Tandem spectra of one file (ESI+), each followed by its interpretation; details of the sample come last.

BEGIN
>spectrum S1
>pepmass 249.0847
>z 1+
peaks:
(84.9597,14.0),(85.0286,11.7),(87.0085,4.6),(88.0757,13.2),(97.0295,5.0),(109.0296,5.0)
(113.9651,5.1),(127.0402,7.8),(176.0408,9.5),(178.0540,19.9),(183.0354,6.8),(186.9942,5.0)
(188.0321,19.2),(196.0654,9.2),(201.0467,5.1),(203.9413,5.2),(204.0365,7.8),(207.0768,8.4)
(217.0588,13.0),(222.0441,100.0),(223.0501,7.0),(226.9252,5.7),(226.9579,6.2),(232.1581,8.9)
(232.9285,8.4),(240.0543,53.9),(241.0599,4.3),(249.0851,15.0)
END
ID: Ion formula C10H14N2NaO4+; adduct and structure open. This ion alone may not settle the call. Some main peaks are unassigned, so the spectrum may be mixed. Retention 33 s.

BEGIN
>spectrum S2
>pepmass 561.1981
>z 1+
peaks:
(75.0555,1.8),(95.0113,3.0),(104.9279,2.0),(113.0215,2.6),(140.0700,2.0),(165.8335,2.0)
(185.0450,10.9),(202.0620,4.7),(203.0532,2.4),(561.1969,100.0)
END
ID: Likely formula C26H34O12 ([M+Na]+, ion C26H34NaO12+). A better scan would help confirm this. Retention 135 s.
Annotated peaks: m/z 561.1969 C26H34NaO12+ (precursor); m/z 203.0532 C6H12NaO6+; m/z 202.0620 C12H10O3+•; m/z 185.0450 C8H9O5+; m/z 113.0215 C3H6NaO3+; m/z 95.0113 C3H4NaO2+

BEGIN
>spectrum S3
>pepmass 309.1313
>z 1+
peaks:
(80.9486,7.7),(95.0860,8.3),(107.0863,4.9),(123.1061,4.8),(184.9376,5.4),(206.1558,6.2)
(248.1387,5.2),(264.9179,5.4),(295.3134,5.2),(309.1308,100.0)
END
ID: Tentative composition C14H22NaO6+. This ion alone may not settle the call. Retention 256 s.

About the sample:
Sample origin: Zea mays
Acquired on: Q-Exactive
Preparation in this study: Plant tissue dissected and extracted with methanol; untargeted LC-MS/MS on a Q-Exactive.
Study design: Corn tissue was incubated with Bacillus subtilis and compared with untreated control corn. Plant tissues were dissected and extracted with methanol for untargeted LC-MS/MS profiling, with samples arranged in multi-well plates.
Extract: methanol
Material: corn plant tissue
Treatment: untreated control
Project: Corn-Bacillus Interaction V
Keywords: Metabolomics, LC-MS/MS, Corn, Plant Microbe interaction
